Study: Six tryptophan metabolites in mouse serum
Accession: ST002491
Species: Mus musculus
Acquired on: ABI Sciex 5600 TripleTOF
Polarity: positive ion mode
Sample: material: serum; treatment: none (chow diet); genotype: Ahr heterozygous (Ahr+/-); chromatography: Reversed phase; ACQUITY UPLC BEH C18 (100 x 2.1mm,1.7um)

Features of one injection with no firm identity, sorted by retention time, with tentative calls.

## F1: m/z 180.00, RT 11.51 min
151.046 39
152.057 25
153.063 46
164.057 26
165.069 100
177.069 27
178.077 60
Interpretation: Likely inorganic or metal-containing ion. A better scan would help confirm this.

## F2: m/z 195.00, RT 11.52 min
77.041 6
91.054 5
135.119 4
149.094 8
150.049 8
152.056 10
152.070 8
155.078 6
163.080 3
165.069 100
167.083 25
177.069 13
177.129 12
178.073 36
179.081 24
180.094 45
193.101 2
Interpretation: Formula: undetermined. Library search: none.

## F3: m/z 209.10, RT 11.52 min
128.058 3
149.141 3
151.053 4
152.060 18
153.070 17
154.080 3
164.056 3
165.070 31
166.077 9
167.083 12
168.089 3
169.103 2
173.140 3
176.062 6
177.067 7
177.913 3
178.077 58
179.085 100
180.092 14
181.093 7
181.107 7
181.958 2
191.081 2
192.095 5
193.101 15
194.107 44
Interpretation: Likely inorganic or metal-containing ion. A better scan would help confirm this.

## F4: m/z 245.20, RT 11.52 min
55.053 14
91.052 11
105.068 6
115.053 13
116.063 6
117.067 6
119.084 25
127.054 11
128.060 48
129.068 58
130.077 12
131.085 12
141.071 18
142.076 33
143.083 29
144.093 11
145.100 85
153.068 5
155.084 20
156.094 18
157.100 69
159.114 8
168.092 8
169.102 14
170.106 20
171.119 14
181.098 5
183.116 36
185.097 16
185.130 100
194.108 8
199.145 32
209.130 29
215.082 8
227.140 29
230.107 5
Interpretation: Likely inorganic or metal-containing ion. A better scan would help confirm this.

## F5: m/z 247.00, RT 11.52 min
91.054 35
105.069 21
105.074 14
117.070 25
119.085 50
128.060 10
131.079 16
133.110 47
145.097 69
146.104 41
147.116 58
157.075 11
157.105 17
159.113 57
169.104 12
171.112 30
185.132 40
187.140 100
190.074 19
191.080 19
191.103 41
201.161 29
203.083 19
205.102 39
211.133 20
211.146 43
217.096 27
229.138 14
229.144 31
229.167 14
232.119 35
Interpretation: Small ions: 91.054 C7H7+. Formula: undetermined. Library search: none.

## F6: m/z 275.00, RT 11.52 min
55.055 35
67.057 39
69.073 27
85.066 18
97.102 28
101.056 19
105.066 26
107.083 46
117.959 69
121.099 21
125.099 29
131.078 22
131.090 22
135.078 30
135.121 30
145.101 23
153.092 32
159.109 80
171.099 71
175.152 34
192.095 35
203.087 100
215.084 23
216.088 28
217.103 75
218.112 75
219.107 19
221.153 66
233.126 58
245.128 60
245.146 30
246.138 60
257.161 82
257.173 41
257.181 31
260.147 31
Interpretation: Formula: undetermined. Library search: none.

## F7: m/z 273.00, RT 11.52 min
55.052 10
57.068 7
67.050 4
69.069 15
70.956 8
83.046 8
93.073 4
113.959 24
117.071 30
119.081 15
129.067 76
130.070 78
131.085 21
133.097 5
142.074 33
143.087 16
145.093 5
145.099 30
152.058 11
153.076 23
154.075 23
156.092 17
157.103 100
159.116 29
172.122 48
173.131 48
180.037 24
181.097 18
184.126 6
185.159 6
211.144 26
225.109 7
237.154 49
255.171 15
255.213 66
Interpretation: Formula: undetermined. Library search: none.

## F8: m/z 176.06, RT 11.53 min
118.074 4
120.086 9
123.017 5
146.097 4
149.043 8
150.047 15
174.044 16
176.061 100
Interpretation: Likely inorganic or metal-containing ion. A better scan would help confirm this.

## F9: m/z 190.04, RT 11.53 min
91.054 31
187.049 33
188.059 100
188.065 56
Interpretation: Likely inorganic or metal-containing ion. A better scan would help confirm this.

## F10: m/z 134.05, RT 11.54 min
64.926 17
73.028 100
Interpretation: Likely inorganic or metal-containing ion. A better scan would help confirm this.

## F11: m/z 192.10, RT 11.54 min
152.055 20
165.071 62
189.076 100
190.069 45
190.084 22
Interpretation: Likely inorganic or metal-containing ion. A better scan would help confirm this.

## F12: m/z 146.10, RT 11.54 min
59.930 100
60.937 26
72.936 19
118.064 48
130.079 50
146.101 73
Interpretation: Likely inorganic or metal-containing ion. A better scan would help confirm this.

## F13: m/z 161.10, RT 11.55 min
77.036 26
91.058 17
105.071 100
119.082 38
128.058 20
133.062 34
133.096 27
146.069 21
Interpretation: Likely inorganic or metal-containing ion. A better scan would help confirm this.

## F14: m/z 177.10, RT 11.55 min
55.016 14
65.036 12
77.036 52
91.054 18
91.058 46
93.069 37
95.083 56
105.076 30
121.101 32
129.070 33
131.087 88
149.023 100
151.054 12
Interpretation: Likely inorganic or metal-containing ion. A better scan would help confirm this.

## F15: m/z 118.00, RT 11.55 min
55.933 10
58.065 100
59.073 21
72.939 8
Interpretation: Likely inorganic or metal-containing ion. A better scan would help confirm this.

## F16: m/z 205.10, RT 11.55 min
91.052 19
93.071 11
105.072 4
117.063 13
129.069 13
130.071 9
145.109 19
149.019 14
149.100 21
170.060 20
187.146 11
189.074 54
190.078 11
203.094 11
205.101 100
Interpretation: Likely inorganic or metal-containing ion. A better scan would help confirm this.
